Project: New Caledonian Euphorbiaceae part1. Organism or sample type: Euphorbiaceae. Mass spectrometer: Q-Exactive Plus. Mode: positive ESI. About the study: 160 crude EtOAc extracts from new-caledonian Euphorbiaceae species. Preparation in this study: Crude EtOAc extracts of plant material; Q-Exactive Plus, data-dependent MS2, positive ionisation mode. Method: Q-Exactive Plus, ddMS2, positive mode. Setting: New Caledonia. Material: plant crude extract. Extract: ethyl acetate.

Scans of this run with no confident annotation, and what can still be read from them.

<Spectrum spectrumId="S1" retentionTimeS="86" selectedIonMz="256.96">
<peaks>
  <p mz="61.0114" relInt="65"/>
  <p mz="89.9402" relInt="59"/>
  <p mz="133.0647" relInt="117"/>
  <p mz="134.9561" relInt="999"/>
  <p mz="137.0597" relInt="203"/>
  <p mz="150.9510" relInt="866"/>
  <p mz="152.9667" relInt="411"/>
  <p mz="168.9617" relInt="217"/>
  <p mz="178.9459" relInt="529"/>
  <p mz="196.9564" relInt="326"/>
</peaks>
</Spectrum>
Reads as inorganic or metal-containing ion. Estimated probability 0.80.

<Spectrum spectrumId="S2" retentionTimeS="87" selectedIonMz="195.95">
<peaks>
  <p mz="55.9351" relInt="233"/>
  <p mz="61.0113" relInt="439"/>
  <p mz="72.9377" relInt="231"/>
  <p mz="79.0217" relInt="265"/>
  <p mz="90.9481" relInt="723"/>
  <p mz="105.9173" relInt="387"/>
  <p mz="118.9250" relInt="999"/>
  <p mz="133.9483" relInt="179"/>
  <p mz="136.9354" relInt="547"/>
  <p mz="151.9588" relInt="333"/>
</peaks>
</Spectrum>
Reads as inorganic or metal-containing ion. Estimated probability 0.80.

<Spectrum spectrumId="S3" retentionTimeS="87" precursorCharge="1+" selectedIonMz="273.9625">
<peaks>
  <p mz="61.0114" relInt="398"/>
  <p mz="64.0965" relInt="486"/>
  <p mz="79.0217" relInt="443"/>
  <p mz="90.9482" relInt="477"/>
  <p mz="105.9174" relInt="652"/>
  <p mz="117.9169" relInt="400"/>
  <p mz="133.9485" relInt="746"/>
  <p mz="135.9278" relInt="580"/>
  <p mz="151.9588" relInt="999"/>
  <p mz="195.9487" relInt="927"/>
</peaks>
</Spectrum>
Reads as inorganic or metal-containing ion. Estimated probability 0.80.

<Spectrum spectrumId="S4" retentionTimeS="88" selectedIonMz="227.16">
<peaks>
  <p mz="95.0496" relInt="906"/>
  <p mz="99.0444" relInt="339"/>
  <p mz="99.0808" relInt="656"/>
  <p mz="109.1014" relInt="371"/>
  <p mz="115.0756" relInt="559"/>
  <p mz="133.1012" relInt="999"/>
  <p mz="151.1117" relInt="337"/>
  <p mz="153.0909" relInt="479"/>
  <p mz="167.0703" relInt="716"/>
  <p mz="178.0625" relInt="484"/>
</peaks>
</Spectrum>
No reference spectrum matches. No confident formula.

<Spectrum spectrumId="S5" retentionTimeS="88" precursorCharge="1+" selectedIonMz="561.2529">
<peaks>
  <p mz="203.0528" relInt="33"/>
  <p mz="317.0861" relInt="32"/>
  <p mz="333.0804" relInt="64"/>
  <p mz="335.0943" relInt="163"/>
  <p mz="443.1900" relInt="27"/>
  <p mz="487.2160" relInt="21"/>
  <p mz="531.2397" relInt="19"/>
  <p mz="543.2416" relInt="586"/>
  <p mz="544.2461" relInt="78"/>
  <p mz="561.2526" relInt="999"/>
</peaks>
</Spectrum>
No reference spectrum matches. No confident formula.

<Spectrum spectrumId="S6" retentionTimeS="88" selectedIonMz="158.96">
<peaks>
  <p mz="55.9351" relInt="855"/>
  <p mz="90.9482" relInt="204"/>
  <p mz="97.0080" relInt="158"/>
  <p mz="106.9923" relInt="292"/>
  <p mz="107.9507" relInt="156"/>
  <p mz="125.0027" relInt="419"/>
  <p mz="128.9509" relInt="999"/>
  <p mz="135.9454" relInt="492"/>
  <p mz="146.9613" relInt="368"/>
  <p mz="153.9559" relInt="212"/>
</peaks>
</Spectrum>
Reads as inorganic or metal-containing ion. Estimated probability 0.80.

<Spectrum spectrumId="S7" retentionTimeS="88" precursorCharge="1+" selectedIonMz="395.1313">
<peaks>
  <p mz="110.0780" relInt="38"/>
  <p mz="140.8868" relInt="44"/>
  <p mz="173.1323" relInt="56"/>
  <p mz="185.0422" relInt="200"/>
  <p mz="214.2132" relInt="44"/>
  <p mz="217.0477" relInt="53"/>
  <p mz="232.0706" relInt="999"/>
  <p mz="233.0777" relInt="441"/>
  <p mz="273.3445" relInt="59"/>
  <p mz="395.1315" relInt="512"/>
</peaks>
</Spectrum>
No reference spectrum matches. No confident formula. Fragments with one fitting formula: 173.1323 C13H17+.

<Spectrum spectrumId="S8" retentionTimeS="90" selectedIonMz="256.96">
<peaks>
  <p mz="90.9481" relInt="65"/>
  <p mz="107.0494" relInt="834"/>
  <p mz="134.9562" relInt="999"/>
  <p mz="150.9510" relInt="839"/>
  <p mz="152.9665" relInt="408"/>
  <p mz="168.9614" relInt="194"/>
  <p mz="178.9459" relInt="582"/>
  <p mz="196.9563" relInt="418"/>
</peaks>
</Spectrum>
Reads as inorganic or metal-containing ion. Estimated probability 0.80.

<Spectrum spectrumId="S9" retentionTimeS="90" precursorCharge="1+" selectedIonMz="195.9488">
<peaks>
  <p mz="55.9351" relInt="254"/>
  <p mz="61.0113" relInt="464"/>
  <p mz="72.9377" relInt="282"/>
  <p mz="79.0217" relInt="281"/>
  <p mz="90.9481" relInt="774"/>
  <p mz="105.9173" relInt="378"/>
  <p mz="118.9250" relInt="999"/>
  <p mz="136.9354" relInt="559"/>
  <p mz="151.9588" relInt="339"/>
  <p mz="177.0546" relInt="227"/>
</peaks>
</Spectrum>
Reads as inorganic or metal-containing ion. Estimated probability 0.80.

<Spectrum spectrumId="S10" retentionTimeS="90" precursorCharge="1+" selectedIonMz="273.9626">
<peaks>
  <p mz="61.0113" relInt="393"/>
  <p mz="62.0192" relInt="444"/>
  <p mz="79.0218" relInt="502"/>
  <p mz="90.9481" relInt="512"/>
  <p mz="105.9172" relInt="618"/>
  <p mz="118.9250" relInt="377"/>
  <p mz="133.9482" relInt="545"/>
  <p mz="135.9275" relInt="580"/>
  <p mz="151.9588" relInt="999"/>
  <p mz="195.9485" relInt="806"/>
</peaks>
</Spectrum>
Reads as inorganic or metal-containing ion. Estimated probability 0.80.

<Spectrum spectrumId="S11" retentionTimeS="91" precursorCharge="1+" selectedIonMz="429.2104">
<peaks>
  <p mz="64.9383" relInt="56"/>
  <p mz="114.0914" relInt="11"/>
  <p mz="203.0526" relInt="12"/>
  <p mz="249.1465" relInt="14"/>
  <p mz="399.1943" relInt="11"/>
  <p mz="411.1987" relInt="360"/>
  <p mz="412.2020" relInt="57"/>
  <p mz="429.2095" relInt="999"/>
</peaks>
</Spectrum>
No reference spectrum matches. No confident formula.

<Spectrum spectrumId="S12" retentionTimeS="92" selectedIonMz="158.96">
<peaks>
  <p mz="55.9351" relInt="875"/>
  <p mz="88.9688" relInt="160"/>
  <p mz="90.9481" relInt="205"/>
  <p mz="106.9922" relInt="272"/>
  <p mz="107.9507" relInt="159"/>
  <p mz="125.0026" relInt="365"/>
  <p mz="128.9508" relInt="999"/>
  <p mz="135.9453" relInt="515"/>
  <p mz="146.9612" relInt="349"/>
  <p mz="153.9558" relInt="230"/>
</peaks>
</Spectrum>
Reads as inorganic or metal-containing ion. Estimated probability 0.80.

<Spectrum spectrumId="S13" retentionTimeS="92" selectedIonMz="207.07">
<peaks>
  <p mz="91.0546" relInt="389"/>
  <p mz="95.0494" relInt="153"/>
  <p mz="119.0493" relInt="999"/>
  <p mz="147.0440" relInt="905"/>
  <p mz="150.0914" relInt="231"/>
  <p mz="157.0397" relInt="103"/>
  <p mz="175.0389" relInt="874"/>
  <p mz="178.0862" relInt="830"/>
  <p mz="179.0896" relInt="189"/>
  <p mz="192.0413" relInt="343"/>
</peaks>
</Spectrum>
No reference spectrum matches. No confident formula. Fragments with one fitting formula: 91.0546 C7H7+. Often a marker: 91.0546 (benzyl or tropylium); isomers are possible.

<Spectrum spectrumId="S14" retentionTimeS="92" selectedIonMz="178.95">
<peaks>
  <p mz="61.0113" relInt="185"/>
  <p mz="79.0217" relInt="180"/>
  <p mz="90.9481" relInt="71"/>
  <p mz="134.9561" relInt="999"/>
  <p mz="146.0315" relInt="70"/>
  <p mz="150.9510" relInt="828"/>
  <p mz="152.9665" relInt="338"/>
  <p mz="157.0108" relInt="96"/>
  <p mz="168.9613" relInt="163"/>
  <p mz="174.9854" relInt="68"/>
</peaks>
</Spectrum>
Reads as inorganic or metal-containing ion. Estimated probability 0.80.

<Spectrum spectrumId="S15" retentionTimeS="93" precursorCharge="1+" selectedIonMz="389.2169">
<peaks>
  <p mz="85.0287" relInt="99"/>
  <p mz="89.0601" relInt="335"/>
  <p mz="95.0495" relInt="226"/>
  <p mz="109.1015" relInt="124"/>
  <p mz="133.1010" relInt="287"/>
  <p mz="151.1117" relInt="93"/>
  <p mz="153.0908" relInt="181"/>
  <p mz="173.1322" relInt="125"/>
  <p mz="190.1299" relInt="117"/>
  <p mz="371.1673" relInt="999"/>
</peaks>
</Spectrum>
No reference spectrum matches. No confident formula. Fragments with one fitting formula: 173.1322 C13H17+, 151.1117 C10H15O+, 109.1015 C8H13+, 95.0495 C6H7O+, 89.0601 C4H9O2+, 85.0287 C4H5O2+. Often a marker: 89.0601 (polyethylene glycol unit); isomers are possible.

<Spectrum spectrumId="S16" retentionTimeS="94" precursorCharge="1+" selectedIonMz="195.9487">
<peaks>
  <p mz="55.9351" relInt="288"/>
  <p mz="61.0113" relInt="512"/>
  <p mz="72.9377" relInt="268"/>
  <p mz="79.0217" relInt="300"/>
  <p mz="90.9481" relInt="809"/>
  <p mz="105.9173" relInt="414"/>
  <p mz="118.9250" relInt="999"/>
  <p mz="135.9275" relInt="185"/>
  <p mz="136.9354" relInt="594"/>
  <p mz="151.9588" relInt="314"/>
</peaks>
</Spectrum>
Reads as inorganic or metal-containing ion. Estimated probability 0.80.

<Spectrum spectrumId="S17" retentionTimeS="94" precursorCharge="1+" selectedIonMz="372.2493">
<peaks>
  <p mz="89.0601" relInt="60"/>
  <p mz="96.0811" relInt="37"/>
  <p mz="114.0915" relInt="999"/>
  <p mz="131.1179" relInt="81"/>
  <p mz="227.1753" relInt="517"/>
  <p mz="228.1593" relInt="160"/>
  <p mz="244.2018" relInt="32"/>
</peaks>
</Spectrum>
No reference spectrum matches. No confident formula. Fragments with one fitting formula: 131.1179 C6H15N2O+, 114.0915 C6H12NO+, 89.0601 C4H9O2+.

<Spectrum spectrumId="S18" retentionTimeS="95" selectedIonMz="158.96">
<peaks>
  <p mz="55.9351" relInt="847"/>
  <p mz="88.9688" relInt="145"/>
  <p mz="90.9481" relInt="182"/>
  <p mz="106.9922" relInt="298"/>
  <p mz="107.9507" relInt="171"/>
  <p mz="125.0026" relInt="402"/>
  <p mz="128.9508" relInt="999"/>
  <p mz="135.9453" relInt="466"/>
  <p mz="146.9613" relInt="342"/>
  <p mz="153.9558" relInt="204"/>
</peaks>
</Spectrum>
Reads as inorganic or metal-containing ion. Estimated probability 0.80.

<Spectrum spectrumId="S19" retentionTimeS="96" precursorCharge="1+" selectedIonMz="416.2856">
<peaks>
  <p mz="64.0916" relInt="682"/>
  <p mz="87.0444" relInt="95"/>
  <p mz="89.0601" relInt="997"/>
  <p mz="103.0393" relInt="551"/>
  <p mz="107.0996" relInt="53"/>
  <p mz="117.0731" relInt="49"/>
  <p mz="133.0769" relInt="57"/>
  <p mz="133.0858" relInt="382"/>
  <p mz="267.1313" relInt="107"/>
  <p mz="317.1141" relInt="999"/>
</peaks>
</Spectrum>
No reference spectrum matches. No confident formula. Fragments with one fitting formula: 103.0393 C4H7O3+, 89.0601 C4H9O2+, 87.0444 C4H7O2+. Often a marker: 89.0601 (polyethylene glycol unit); isomers are possible.

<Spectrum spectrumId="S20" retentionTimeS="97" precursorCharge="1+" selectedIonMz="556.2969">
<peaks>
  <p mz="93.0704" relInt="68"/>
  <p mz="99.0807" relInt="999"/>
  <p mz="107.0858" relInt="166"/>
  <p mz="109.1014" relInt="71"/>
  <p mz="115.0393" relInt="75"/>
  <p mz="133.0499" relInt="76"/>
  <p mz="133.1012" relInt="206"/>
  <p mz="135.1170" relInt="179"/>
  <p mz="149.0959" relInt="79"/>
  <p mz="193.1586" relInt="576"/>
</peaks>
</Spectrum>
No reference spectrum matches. No confident formula. Fragments with one fitting formula: 149.0959 C10H13O+, 133.0499 C5H9O4+, 115.0393 C5H7O3+, 109.1014 C8H13+, 107.0858 C8H11+, 99.0807 C6H11O+, 93.0704 C7H9+.

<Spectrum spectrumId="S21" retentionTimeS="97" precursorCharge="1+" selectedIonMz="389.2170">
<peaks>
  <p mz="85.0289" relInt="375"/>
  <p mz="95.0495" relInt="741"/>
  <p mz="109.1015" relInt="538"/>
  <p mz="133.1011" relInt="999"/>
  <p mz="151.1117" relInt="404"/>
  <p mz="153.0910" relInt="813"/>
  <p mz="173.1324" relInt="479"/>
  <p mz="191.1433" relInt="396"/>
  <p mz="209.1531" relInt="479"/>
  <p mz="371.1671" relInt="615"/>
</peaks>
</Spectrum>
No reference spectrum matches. No confident formula. Fragments with one fitting formula: 173.1324 C13H17+, 151.1117 C10H15O+, 109.1015 C8H13+, 95.0495 C6H7O+, 85.0289 C4H5O2+.

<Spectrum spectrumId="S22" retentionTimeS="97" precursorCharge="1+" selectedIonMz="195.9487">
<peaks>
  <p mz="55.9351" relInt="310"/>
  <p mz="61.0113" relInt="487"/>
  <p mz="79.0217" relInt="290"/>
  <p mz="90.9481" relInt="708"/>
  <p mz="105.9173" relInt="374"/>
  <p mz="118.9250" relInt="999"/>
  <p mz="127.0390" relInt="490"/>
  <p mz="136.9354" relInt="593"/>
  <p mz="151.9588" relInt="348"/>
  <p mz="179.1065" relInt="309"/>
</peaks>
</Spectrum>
Probably not a sample metabolite as such: iron adduct ion, FeC4H4N4S+. Estimated probability 0.97.

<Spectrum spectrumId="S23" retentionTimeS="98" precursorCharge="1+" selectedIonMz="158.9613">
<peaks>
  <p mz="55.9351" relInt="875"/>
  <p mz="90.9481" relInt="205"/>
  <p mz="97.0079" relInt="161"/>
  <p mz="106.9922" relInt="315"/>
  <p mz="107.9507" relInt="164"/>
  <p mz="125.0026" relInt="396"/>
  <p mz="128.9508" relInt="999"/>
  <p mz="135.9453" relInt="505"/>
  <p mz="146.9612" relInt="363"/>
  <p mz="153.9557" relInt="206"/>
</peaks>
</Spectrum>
Reads as inorganic or metal-containing ion. Estimated probability 0.80.

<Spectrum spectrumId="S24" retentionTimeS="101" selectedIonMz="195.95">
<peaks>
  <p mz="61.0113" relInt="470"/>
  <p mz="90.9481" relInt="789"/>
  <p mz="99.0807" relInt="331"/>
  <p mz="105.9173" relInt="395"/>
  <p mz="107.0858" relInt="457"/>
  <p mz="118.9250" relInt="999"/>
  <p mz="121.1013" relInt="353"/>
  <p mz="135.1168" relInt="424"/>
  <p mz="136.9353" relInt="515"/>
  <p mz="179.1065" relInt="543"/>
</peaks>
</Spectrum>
Probably not a sample metabolite as such: iron adduct ion, FeC4H4N4S+. Estimated probability 0.97.

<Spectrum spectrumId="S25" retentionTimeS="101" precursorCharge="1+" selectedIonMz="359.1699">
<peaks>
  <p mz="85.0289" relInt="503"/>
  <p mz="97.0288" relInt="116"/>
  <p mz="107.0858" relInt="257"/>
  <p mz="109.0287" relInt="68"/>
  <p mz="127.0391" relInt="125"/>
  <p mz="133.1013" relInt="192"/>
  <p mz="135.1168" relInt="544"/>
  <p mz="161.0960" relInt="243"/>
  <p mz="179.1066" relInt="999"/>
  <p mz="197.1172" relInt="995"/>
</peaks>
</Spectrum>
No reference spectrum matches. No confident formula. Fragments with one fitting formula: 127.0391 C6H7O3+, 109.0287 C6H5O2+, 107.0858 C8H11+, 97.0288 C5H5O2+, 85.0289 C4H5O2+.

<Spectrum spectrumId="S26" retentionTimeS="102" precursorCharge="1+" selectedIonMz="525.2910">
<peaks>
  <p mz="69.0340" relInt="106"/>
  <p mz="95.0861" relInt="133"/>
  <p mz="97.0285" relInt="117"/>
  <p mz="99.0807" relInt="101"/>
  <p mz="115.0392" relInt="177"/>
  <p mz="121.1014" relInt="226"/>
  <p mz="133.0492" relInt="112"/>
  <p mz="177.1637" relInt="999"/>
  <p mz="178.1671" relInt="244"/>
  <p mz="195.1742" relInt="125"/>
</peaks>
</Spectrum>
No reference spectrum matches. No confident formula. Fragments with one fitting formula: 115.0392 C5H7O3+, 99.0807 C6H11O+, 97.0285 C5H5O2+, 95.0861 C7H11+, 69.0340 C4H5O+.

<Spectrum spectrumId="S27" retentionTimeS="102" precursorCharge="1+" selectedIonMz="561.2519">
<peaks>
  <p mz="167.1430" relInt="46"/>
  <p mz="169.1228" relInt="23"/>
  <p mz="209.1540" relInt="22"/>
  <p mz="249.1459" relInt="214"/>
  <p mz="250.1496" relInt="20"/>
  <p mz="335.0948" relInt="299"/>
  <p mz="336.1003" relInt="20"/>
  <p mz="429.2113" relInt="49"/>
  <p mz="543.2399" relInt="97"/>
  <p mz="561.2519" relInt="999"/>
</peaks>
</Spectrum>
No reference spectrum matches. No confident formula. Fragments with one fitting formula: 169.1228 C10H17O2+, 167.1430 C11H19O+.

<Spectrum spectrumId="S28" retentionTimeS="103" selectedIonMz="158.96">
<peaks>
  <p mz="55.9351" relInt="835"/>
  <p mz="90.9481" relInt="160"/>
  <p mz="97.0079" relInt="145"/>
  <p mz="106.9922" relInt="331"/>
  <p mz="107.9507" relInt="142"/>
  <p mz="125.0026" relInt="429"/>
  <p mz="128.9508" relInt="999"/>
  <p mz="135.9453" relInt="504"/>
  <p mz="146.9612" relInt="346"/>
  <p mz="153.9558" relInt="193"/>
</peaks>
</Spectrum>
Reads as inorganic or metal-containing ion. Estimated probability 0.80.

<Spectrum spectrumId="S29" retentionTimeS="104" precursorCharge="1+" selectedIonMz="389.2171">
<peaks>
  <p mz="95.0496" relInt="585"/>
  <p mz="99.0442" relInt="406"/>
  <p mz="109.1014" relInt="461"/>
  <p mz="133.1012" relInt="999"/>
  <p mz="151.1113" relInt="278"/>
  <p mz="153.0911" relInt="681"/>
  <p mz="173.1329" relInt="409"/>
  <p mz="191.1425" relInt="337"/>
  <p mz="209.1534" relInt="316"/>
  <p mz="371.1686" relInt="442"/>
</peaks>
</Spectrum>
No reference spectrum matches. No confident formula. Fragments with one fitting formula: 173.1329 C13H17+, 109.1014 C8H13+, 99.0442 C5H7O2+, 95.0496 C6H7O+.

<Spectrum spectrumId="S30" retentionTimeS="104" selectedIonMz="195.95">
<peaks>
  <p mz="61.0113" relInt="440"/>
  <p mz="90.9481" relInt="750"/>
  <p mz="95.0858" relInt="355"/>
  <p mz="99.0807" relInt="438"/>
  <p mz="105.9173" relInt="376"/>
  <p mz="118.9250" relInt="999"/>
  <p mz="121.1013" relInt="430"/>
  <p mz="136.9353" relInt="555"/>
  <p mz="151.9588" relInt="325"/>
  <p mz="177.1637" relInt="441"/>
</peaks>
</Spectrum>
Probably not a sample metabolite as such: iron adduct ion, FeC4H4N4S+. Estimated probability 0.97.

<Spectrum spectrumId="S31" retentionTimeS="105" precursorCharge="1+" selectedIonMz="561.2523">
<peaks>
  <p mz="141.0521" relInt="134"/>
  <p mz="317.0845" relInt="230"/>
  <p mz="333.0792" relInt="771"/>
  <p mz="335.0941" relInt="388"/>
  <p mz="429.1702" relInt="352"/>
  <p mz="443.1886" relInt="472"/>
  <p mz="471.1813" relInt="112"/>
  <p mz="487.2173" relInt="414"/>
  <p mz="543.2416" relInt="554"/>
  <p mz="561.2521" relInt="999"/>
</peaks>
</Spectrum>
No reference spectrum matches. No confident formula.

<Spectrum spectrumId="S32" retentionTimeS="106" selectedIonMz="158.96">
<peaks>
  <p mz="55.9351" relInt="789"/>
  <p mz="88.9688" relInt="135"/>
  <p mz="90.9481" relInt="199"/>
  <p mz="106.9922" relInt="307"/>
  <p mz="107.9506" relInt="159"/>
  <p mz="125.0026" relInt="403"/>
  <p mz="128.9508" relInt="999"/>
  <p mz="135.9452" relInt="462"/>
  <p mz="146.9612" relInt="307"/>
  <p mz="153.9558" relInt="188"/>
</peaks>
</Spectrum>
Reads as inorganic or metal-containing ion. Estimated probability 0.80.

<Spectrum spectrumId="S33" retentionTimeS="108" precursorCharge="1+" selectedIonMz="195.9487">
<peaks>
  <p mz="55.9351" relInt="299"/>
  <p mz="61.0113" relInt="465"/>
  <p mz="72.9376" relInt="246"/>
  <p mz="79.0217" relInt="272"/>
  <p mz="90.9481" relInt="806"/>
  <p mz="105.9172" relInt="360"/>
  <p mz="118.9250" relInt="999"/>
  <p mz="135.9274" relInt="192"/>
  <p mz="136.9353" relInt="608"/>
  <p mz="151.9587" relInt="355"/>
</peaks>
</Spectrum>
Reads as inorganic or metal-containing ion. Estimated probability 0.80.

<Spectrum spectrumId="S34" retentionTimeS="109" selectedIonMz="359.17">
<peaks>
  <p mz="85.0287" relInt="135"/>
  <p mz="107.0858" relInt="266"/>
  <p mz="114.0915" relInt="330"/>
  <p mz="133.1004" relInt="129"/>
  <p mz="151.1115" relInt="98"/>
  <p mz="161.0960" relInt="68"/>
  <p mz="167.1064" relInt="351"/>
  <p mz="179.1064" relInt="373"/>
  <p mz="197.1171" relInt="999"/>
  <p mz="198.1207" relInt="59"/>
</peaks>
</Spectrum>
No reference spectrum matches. No confident formula. Fragments with one fitting formula: 151.1115 C10H15O+, 114.0915 C6H12NO+, 107.0858 C8H11+, 85.0287 C4H5O2+.
